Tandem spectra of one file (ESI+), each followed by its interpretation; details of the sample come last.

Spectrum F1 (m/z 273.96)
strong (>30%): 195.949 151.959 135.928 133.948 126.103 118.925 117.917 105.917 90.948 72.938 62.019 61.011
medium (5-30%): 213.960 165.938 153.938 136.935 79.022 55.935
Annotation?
Reads as inorganic or metal-containing ion. Retention time: 0.9 min.

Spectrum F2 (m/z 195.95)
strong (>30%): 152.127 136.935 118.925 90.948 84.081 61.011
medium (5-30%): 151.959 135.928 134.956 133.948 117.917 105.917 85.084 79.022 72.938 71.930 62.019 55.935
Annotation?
Reads as inorganic or metal-containing ion. Retention time: 0.9 min.

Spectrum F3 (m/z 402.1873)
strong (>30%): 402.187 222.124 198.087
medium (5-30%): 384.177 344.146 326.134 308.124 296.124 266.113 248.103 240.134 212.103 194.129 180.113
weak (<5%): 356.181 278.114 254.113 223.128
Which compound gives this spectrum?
Unknown. Retention time: 0.9 min.

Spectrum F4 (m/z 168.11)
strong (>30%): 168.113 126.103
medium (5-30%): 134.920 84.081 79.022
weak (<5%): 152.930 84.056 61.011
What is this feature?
By mass alone: 84.081 C5H10N+. Retention time: 0.9 min.

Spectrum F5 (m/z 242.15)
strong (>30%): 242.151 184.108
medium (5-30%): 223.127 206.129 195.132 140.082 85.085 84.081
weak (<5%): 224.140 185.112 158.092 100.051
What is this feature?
By mass alone: 140.082 C6H10N3O+, 84.081 C5H10N+. Retention time: 0.9 min.

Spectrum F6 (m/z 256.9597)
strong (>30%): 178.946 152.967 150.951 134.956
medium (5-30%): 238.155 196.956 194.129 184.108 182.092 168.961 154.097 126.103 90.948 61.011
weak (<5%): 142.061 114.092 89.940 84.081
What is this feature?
Reads as inorganic or metal-containing ion. Retention time: 1.0 min.

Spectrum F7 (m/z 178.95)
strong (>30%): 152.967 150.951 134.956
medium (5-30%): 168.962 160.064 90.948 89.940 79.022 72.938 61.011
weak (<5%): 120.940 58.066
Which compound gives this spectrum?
Reads as inorganic or metal-containing ion. Retention time: 1.0 min.

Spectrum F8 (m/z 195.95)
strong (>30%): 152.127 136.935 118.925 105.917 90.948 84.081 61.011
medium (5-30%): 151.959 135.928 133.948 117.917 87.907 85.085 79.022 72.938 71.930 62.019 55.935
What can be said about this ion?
Reads as inorganic or metal-containing ion. Retention time: 1.0 min.

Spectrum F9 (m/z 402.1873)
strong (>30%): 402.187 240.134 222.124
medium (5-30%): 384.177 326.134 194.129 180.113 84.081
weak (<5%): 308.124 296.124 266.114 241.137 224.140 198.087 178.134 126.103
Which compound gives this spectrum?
By mass alone: 84.081 C5H10N+. Retention time: 1.0 min.

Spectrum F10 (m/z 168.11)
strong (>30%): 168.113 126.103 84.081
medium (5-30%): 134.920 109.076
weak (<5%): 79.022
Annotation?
By mass alone: 84.081 C5H10N+. Commonly read as 84.081 (lysine or pipecolate immonium), though other structures fit. Retention time: 1.0 min.

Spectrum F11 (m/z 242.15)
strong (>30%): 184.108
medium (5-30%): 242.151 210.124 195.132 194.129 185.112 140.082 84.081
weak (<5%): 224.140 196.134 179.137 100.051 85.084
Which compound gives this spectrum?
By mass alone: 140.082 C6H10N3O+, 84.081 C5H10N+. Retention time: 1.0 min.

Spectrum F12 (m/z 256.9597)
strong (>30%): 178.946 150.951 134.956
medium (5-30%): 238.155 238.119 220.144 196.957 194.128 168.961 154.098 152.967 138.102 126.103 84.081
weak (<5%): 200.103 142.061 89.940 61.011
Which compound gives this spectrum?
Reads as inorganic or metal-containing ion. Retention time: 1.0 min.

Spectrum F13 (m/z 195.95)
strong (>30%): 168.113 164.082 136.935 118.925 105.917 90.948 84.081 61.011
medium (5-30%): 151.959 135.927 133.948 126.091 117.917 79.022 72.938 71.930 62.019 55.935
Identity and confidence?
Probably not a sample metabolite as such: iron adduct ion, FeC4H4N4S+. This scan alone may not settle the call. Retention time: 1.0 min.

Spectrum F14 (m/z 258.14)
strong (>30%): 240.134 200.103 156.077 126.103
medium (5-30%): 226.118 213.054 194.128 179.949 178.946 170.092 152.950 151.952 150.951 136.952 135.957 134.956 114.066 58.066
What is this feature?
By mass alone: 114.066 C4H8N3O+, 58.066 C3H8N+. Retention time: 1.0 min.

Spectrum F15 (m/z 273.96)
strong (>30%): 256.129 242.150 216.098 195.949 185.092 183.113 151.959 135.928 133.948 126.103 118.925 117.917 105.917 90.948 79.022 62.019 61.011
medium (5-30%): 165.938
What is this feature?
Probably not a sample metabolite as such: iron adduct ion, FeC8H10O5S+. Retention time: 1.0 min.

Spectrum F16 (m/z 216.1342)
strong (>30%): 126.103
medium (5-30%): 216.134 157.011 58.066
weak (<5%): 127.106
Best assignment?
By mass alone: 58.066 C3H8N+. Retention time: 1.0 min.

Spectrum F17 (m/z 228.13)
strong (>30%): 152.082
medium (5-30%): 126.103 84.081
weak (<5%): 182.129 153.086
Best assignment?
No annotation. Retention time: 1.1 min.

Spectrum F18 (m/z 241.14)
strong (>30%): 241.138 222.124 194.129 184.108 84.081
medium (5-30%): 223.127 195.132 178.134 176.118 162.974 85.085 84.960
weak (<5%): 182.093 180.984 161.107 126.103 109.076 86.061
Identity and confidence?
No annotation. Retention time: 1.1 min.

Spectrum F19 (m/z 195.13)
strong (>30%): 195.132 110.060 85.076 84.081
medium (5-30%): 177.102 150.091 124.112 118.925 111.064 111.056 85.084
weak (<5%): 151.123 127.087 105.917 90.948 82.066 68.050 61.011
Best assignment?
No annotation. Retention time: 1.1 min.

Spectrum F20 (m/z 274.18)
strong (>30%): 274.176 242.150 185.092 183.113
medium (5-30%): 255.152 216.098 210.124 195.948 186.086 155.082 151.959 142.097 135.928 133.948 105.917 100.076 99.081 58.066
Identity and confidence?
By mass alone: 100.076 C5H10NO+, 99.081 C6H11O+, 58.066 C3H8N+. Retention time: 1.1 min.

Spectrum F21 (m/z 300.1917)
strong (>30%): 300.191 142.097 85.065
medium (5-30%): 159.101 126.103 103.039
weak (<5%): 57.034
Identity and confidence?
By mass alone: 142.097 C6H12N3O+, 103.039 C4H7O3+, 85.065 C5H9O+. Retention time: 1.1 min.

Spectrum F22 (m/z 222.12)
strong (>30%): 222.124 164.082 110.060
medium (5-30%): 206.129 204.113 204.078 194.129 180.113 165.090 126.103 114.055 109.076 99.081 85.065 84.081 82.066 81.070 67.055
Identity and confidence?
By mass alone: 114.055 C5H8NO2+, 110.060 C6H8NO+, 109.076 C6H9N2+, 99.081 C6H11O+, 85.065 C5H9O+, 84.081 C5H10N+, 82.066 C5H8N+, 81.070 C6H9+, 67.055 C5H7+. Commonly read as 84.081 (lysine or pipecolate immonium), though other structures fit. Retention time: 1.1 min.

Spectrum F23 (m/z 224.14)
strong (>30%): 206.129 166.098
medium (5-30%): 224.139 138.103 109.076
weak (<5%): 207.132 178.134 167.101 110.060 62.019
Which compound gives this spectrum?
By mass alone: 166.098 C8H12N3O+, 138.103 C7H12N3+, 109.076 C6H9N2+. Retention time: 1.1 min.

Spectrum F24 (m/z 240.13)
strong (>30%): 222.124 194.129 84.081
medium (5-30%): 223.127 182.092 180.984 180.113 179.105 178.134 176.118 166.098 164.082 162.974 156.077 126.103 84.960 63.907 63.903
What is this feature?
No confident match or formula. Retention time: 1.1 min.

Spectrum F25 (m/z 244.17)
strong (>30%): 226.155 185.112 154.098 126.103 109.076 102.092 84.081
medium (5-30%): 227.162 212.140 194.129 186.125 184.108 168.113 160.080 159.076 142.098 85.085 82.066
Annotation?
By mass alone: 84.081 C5H10N+, 82.066 C5H8N+. Commonly read as 84.081 (lysine or pipecolate immonium), though other structures fit. Retention time: 1.1 min.

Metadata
Source: Euphorbiaceae
Instrument: Q-Exactive Plus
Preparation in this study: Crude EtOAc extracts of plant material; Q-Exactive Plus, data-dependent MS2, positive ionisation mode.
This injection: method: Q-Exactive Plus, ddMS2, positive mode; setting: New Caledonia; material: plant crude extract; extract: ethyl acetate
Data set: New Caledonian Euphorbiaceae part1
Tags: euphorbiaceae, new-caledonia
MassIVE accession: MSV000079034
